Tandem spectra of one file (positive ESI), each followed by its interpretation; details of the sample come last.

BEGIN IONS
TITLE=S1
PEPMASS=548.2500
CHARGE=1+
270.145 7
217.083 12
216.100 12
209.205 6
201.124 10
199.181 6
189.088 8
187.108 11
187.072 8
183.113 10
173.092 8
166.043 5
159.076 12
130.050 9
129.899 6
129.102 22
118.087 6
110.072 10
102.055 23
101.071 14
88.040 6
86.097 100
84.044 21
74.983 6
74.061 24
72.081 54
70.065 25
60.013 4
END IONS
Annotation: By mass alone: 173.092 C7H13N2O3+, 159.076 C6H11N2O3+, 130.050 C5H8NO3+, 118.087 C5H12NO2+, 102.055 C4H8NO2+, 101.071 C4H9N2O+, 88.040 C3H6NO2+, 86.097 C5H12N+, 84.044 C4H6NO+, 74.061 C3H8NO+, 72.081 C4H10N+, 70.065 C4H8N+. Commonly read as 86.097 (leucine or isoleucine immonium), 84.044 (glutamate or glutamine fragment), 70.065 (proline immonium), though other structures fit. Observed at 0.8 min.

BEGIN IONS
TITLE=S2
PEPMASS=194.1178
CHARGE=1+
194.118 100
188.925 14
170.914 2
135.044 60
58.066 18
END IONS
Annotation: Tentatively (4-carboxyphenyl)methyl-trimethylazanium, C[N+](C)(C)Cc1ccc(C(=O)O)cc1 or a related isomer (C11H16NO2, [M]+). Likely class: Benzene and substituted derivatives. Estimated probability 0.51. Observed at 0.8 min.
Peak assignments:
- 194.118 = precursor
- 135.044 = C8H7O2+ loss of C3H9N
- 58.066 = C3H8N+
Structure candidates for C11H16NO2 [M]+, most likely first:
- (4-carboxyphenyl)methyl-trimethylazanium, C[N+](C)(C)Cc1ccc(C(=O)O)cc1: 43%
- (3-carboxyphenyl)methyl-trimethylazanium, C[N+](C)(C)Cc1cccc(C(=O)O)c1: 3%
- other: 54%

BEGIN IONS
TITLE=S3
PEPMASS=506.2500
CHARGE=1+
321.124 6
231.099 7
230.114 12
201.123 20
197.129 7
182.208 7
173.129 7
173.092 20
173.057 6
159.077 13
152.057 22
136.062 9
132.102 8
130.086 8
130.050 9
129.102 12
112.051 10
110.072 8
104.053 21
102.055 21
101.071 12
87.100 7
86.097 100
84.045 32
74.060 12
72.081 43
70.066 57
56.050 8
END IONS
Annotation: Ranked ion formulas (unconfirmed): C25H36N3O8+, score 0.24. By mass alone: 173.092 C7H13N2O3+, 159.077 C6H11N2O3+, 132.102 C6H14NO2+, 130.086 C6H12NO2+, 130.050 C5H8NO3+, 112.051 C4H6N3O+, 110.072 C5H8N3+, 102.055 C4H8NO2+, 101.071 C4H9N2O+, 86.097 C5H12N+, 84.045 C4H6NO+, 74.060 C3H8NO+, 72.081 C4H10N+, 70.066 C4H8N+, 56.050 C3H6N+. Commonly read as 86.097 (leucine or isoleucine immonium), 84.045 (glutamate or glutamine fragment), 70.066 (proline immonium), though other structures fit. Observed at 0.8 min.

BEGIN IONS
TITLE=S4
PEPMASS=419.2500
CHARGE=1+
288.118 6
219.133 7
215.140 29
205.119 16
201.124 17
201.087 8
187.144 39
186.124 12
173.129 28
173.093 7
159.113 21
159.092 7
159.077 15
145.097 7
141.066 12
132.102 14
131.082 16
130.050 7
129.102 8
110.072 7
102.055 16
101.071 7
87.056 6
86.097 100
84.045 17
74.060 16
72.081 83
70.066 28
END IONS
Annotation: Best ion formula, uncertain: C18H35N4O7+. Estimated probability 0.69. Observed at 0.8 min.
Peak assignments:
- 215.140 = C10H19N2O3+
- 205.119 = C8H17N2O4+
- 201.124 = C9H17N2O3+
- 201.087 = C8H13N2O4+
- 187.144 = C9H19N2O2+
- 186.124 = C8H16N3O2+
- 173.129 = C8H17N2O2+
- 173.093 = C7H13N2O3+
- 159.113 = C7H15N2O2+
- 159.092 = C10H11N2+
- 159.077 = C6H11N2O3+
- 145.097 = C6H13N2O2+
- 141.066 = C6H9N2O2+
- 132.102 = C6H14NO2+
- 131.082 = C5H11N2O2+
- 130.050 = C5H8NO3+
- 110.072 = C5H8N3+
- 102.055 = C4H8NO2+
- 101.071 = C4H9N2O+
- 87.056 = C3H7N2O+
- 86.097 = C5H12N+
- 84.045 = C4H6NO+
- 74.060 = C3H8NO+
- 72.081 = C4H10N+
- 70.066 = C4H8N+

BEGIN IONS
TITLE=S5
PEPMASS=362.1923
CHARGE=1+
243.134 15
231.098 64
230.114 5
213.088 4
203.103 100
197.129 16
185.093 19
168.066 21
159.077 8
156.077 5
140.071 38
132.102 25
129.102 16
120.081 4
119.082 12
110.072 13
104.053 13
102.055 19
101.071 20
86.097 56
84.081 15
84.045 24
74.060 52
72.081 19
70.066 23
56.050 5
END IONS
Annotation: Tentatively Thr-Glu-Ile, CCC(C)C(NC(=O)C(CCC(=O)O)NC(=O)C(N)C(C)O)C(=O)O or a related isomer (C15H27N3O7, [M+H]+). Likely class: Polypeptides. Estimated probability 0.51. Observed at 0.8 min.
Peak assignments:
- 243.134 = C11H19N2O4+
- 231.098 = C9H15N2O5+
- 230.114 = C9H16N3O4+
- 213.088 = C9H13N2O4+
- 203.103 = C8H15N2O4+
- 197.129 = C10H17N2O2+
- 185.093 = C8H13N2O3+
- 168.066 = C8H10NO3+
- 159.077 = C6H11N2O3+
- 156.077 = C6H10N3O2+
- 140.071 = C7H10NO2+
- 132.102 = C6H14NO2+
- 120.081 = C8H10N+
- 119.082 = C4H11N2O2+
- 110.072 = C5H8N3+
- 102.055 = C4H8NO2+
- 101.071 = C4H9N2O+
- 86.097 = C5H12N+
- 84.081 = C5H10N+
- 84.045 = C4H6NO+
- 74.060 = C3H8NO+
- 72.081 = C4H10N+
- 70.066 = C4H8N+
- 56.050 = C3H6N+
Structure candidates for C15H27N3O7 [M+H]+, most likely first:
- Thr-Glu-Leu, CC(C)CC(NC(=O)C(CCC(=O)O)NC(=O)C(N)C(C)O)C(=O)O: 25%
- Thr-Glu-Ile, CCC(C)C(NC(=O)C(CCC(=O)O)NC(=O)C(N)C(C)O)C(=O)O: 9%
- other: 66%

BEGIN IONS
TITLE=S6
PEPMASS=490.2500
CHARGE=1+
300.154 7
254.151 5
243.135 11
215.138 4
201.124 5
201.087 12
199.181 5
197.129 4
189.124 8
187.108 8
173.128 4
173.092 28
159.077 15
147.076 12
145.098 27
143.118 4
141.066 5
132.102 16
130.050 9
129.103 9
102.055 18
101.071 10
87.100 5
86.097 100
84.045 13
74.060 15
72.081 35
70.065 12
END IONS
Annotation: Best ion formula, uncertain: C20H36N5O9+. This ion alone may not settle the call. Estimated probability 0.63. Observed at 0.9 min.
Peak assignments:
- 254.151 = C12H20N3O3+
- 243.135 = C11H19N2O4+
- 201.124 = C9H17N2O3+
- 201.087 = C8H13N2O4+
- 199.181 = C11H23N2O+
- 197.129 = C10H17N2O2+
- 189.124 = C8H17N2O3+
- 187.108 = C8H15N2O3+
- 173.128 = C8H17N2O2+
- 173.092 = C7H13N2O3+
- 159.077 = C6H11N2O3+
- 147.076 = C5H11N2O3+
- 145.098 = C6H13N2O2+
- 143.118 = C7H15N2O+
- 141.066 = C6H9N2O2+
- 132.102 = C6H14NO2+
- 130.050 = C5H8NO3+
- 102.055 = C4H8NO2+
- 101.071 = C4H9N2O+
- 86.097 = C5H12N+
- 84.045 = C4H6NO+
- 74.060 = C3H8NO+
- 72.081 = C4H10N+
- 70.065 = C4H8N+

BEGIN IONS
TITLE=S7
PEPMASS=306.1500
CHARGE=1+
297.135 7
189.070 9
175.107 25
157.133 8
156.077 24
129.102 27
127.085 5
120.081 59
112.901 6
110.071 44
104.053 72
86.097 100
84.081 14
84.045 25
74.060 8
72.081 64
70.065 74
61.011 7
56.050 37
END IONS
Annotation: [M+H]+ of C12H23N3O4S; probably Met-Gly-Val, CSCCC(N)C(=O)NCC(=O)NC(C(=O)O)C(C)C or a near isomer. Estimated probability 0.72. Observed at 0.9 min.
Peak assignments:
- 189.070 = C7H13N2O2S+
- 175.107 = C7H15N2O3+
- 157.133 = C8H17N2O+
- 156.077 = C6H10N3O2+
- 120.081 = C8H10N+
- 110.071 = C5H8N3+
- 104.053 = C4H10NS+
- 86.097 = C5H12N+
- 84.081 = C5H10N+
- 84.045 = C4H6NO+
- 74.060 = C3H8NO+
- 72.081 = C4H10N+
- 70.065 = C4H8N+
- 61.011 = C2H5S+
- 56.050 = C3H6N+
Structure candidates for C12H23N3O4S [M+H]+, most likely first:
- Met-Gly-Val, CSCCC(N)C(=O)NCC(=O)NC(C(=O)O)C(C)C: 72%
- other: 28%

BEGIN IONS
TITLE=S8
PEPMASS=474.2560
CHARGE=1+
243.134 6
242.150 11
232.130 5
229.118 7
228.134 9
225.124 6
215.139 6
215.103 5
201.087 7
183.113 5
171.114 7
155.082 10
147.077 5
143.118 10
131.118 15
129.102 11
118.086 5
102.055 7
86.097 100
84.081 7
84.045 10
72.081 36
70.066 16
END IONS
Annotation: Best ion formula, uncertain: C20H36N5O8+. Estimated probability 0.77. Observed at 0.9 min.
Peak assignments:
- 243.134 = C11H19N2O4+
- 242.150 = C11H20N3O3+
- 232.130 = C9H18N3O4+
- 229.118 = C10H17N2O4+
- 228.134 = C10H18N3O3+
- 225.124 = C11H17N2O3+
- 215.139 = C10H19N2O3+
- 215.103 = C9H15N2O4+
- 201.087 = C8H13N2O4+
- 183.113 = C9H15N2O2+
- 171.114 = C8H15N2O2+
- 155.082 = C7H11N2O2+
- 147.077 = C5H11N2O3+
- 143.118 = C7H15N2O+
- 131.118 = C6H15N2O+
- 118.086 = C5H12NO2+
- 102.055 = C4H8NO2+
- 86.097 = C5H12N+
- 84.081 = C5H10N+
- 84.045 = C4H6NO+
- 72.081 = C4H10N+
- 70.066 = C4H8N+

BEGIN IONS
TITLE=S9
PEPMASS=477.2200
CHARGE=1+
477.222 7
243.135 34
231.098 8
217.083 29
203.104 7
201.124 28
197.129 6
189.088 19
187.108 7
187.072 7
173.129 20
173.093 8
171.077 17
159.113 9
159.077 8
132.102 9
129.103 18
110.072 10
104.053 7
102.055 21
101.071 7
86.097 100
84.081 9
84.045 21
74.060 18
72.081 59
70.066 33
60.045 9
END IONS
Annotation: Best ion formula, uncertain: C23H30N6NaO4+. This ion alone may not settle the call. Estimated probability 0.60. Observed at 0.9 min.
Peak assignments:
- 477.222 = precursor
- 217.083 = C9H9N6O+
- 201.124 = C9H17N2O3+
- 197.129 = C10H17N2O2+
- 187.108 = C8H15N2O3+
- 173.129 = C8H17N2O2+
- 171.077 = C7H11N2O3+
- 159.113 = C7H15N2O2+
- 159.077 = C6H11N2O3+
- 132.102 = C6H14NO2+
- 110.072 = C5H8N3+
- 102.055 = C4H8NO2+
- 101.071 = C4H9N2O+
- 86.097 = C5H12N+
- 84.081 = C5H10N+
- 84.045 = C4H6NO+
- 74.060 = C3H8NO+
- 72.081 = C4H10N+
- 70.066 = C4H8N+
- 60.045 = C2H6NO+

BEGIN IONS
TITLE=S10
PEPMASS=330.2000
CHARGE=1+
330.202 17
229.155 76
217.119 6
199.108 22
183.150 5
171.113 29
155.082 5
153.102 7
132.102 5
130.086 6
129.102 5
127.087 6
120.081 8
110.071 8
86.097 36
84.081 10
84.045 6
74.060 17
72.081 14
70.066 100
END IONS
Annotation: C15H28N3O5+; most likely C15H27N3O5 as [M+H]+. No structure assigned. Estimated probability 0.70. Observed at 0.9 min.
Peak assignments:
- 330.202 = precursor
- 229.155 = C11H21N2O3+
- 217.119 = C9H17N2O4+
- 199.108 = C9H15N2O3+
- 183.150 = C10H19N2O+
- 171.113 = C8H15N2O2+
- 155.082 = C7H11N2O2+
- 153.102 = C8H13N2O+
- 132.102 = C6H14NO2+
- 130.086 = C6H12NO2+
- 127.087 = C6H11N2O+
- 120.081 = C8H10N+
- 110.071 = C5H8N3+
- 86.097 = C5H12N+
- 84.081 = C5H10N+
- 84.045 = C4H6NO+
- 74.060 = C3H8NO+
- 72.081 = C4H10N+
- 70.066 = C4H8N+

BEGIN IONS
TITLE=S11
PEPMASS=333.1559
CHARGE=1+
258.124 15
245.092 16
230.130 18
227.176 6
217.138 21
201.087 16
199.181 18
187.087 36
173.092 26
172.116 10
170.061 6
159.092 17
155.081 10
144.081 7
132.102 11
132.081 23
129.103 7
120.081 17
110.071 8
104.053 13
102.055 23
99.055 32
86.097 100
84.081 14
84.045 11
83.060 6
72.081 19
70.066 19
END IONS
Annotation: [M+H]+ of C16H20N4O4; probably CC(N)C(=O)NC(Cc1c[nH]c2ccccc12)C(=O)NCC(=O)O or a near isomer. Estimated probability 0.73. Observed at 0.9 min.
Peak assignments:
- 258.124 = C14H16N3O2+ loss of C2H5NO2
- 245.092 = C13H13N2O3+ loss of C3H8N2O
- 230.130 = C13H16N3O+
- 201.087 = C8H13N2O4+
- 187.087 = C11H11N2O+
- 173.092 = C7H13N2O3+
- 170.061 = C11H8NO+
- 159.092 = C10H11N2+
- 155.081 = C7H11N2O2+
- 144.081 = C10H10N+
- 132.102 = C6H14NO2+
- 132.081 = C9H10N+
- 120.081 = C8H10N+
- 110.071 = C5H8N3+
- 102.055 = C4H8NO2+
- 99.055 = C4H7N2O+
- 86.097 = C5H12N+
- 84.081 = C5H10N+
- 84.045 = C4H6NO+
- 83.060 = C4H7N2+
- 72.081 = C4H10N+
- 70.066 = C4H8N+
Structure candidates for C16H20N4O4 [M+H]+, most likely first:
- CC(N)C(=O)NC(Cc1c[nH]c2ccccc12)C(=O)NCC(=O)O: 73%
- other: 27%

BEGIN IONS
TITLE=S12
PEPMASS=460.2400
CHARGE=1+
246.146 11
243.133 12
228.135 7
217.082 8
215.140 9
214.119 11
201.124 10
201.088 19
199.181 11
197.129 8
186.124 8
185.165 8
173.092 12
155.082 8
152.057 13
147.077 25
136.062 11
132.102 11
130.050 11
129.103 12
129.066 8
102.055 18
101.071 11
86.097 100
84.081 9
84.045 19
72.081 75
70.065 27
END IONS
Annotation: C19H34N5O8+; most likely C19H33N5O8 as [M+H]+. No structure assigned. Estimated probability 0.85. Observed at 0.9 min.
Peak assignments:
- 246.146 = C10H20N3O4+
- 228.135 = C10H18N3O3+
- 217.082 = C8H13N2O5+
- 215.140 = C10H19N2O3+
- 214.119 = C9H16N3O3+
- 201.124 = C9H17N2O3+
- 201.088 = C8H13N2O4+
- 199.181 = C11H23N2O+
- 197.129 = C10H17N2O2+
- 186.124 = C8H16N3O2+
- 185.165 = C10H21N2O+
- 173.092 = C7H13N2O3+
- 155.082 = C7H11N2O2+
- 152.057 = C5H6N5O+
- 147.077 = C5H11N2O3+
- 136.062 = C5H6N5+
- 132.102 = C6H14NO2+
- 130.050 = C5H8NO3+
- 129.066 = C5H9N2O2+
- 102.055 = C4H8NO2+
- 101.071 = C4H9N2O+
- 86.097 = C5H12N+
- 84.081 = C5H10N+
- 84.045 = C4H6NO+
- 72.081 = C4H10N+
- 70.065 = C4H8N+

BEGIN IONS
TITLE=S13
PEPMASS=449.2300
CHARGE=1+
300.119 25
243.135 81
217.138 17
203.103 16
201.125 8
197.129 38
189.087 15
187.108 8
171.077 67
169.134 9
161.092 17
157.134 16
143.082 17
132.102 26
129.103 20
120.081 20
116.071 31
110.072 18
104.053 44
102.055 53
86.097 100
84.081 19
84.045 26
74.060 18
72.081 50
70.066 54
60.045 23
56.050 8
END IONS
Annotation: By mass alone: 171.077 C7H11N2O3+, 169.134 C9H17N2O+, 161.092 C6H13N2O3+, 157.134 C8H17N2O+, 143.082 C6H11N2O2+, 132.102 C6H14NO2+, 120.081 C8H10N+, 116.071 C5H10NO2+, 110.072 C5H8N3+, 102.055 C4H8NO2+, 86.097 C5H12N+, 84.081 C5H10N+, 84.045 C4H6NO+, 74.060 C3H8NO+, 72.081 C4H10N+, 70.066 C4H8N+, 60.045 C2H6NO+, 56.050 C3H6N+. Commonly read as 120.081 (phenylalanine immonium), 110.072 (histidine immonium), 86.097 (leucine or isoleucine immonium), though other structures fit. Observed at 0.9 min.

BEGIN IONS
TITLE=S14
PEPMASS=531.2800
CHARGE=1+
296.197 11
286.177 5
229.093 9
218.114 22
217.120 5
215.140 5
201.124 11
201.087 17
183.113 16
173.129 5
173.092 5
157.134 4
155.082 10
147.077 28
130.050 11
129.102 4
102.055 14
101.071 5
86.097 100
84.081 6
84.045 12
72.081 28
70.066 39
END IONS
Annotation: By mass alone: 173.129 C8H17N2O2+, 173.092 C7H13N2O3+, 155.082 C7H11N2O2+, 147.077 C5H11N2O3+, 130.050 C5H8NO3+, 102.055 C4H8NO2+, 101.071 C4H9N2O+, 86.097 C5H12N+, 84.081 C5H10N+, 84.045 C4H6NO+, 72.081 C4H10N+, 70.066 C4H8N+. Commonly read as 86.097 (leucine or isoleucine immonium), 70.066 (proline immonium), though other structures fit. Observed at 0.9 min.

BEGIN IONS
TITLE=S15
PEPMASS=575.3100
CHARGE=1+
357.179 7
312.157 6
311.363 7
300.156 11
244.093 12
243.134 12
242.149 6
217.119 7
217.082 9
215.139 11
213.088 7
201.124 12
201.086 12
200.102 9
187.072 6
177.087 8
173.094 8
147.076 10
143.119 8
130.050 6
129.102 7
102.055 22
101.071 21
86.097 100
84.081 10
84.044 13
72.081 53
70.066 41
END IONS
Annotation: By mass alone: 147.076 C5H11N2O3+, 143.119 C7H15N2O+, 130.050 C5H8NO3+, 102.055 C4H8NO2+, 101.071 C4H9N2O+, 86.097 C5H12N+, 84.081 C5H10N+, 84.044 C4H6NO+, 72.081 C4H10N+, 70.066 C4H8N+. Commonly read as 86.097 (leucine or isoleucine immonium), 70.066 (proline immonium), though other structures fit. Observed at 0.9 min.

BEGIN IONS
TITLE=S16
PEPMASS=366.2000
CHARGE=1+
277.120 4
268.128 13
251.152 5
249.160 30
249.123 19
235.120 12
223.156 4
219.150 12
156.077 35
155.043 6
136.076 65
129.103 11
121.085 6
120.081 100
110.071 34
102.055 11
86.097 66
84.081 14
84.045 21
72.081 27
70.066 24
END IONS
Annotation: By mass alone: 156.077 C6H10N3O2+, 136.076 C8H10NO+, 120.081 C8H10N+, 110.071 C5H8N3+, 102.055 C4H8NO2+, 86.097 C5H12N+, 84.081 C5H10N+, 84.045 C4H6NO+, 72.081 C4H10N+, 70.066 C4H8N+. Commonly read as 136.076 (tyrosine immonium), 120.081 (phenylalanine immonium), 110.071 (histidine immonium), though other structures fit. Observed at 0.9 min.

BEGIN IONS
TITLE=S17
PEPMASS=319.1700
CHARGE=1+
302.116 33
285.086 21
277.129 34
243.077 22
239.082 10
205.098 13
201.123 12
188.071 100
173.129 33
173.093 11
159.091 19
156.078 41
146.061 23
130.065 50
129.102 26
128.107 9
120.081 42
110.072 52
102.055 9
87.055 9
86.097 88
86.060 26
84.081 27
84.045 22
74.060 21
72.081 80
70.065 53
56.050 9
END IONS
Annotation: Best ion formula, uncertain: C13H24N3O6+. What was isolated is the M+1 isotope of that ion. Estimated probability 0.67. Observed at 0.9 min.

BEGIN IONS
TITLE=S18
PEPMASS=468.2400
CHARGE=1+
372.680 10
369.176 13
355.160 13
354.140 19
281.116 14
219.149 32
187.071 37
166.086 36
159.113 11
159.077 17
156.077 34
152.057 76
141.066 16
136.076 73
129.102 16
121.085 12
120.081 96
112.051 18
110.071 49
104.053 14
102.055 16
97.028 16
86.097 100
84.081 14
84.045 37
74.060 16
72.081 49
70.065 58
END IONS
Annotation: By mass alone: 159.077 C6H11N2O3+, 156.077 C6H10N3O2+, 141.066 C6H9N2O2+, 136.076 C8H10NO+, 120.081 C8H10N+, 112.051 C4H6N3O+, 110.071 C5H8N3+, 102.055 C4H8NO2+, 97.028 C5H5O2+, 86.097 C5H12N+, 84.081 C5H10N+, 84.045 C4H6NO+, 74.060 C3H8NO+, 72.081 C4H10N+, 70.065 C4H8N+. Commonly read as 136.076 (tyrosine immonium), 120.081 (phenylalanine immonium), 110.071 (histidine immonium), though other structures fit. Observed at 1.0 min.

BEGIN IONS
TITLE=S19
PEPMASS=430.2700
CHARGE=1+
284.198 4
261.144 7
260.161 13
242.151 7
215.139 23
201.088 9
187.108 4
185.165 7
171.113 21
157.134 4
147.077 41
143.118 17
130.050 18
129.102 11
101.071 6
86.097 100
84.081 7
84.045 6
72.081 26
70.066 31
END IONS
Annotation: Ranked ion formulas (unconfirmed): C24H36N3O4+, score 0.61. If right, neutral C24H35N3O4, [M+H]+. If C24H36N3O4+: fragment formulas: 284.198 C14H26N3O3+, 260.161 C11H22N3O4+, 242.151 C11H20N3O3+, 215.139 C10H19N2O3+, 201.088 C8H13N2O4+, 187.108 C8H15N2O3+, 185.165 C10H21N2O+, 171.113 C8H15N2O2+, 157.134 C8H17N2O+, 147.077 C5H11N2O3+, 143.118 C7H15N2O+, 130.050 C5H8NO3+, 101.071 C4H9N2O+, 86.097 C5H12N+, 84.081 C5H10N+, 84.045 C4H6NO+, 72.081 C4H10N+, 70.066 C4H8N+. Observed at 1.0 min.

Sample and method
Species: Mus musculus
MS platform: Q Exactive
Sample: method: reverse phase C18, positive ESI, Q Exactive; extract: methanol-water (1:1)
Study: ABX 3D Mouse Plates 1-16
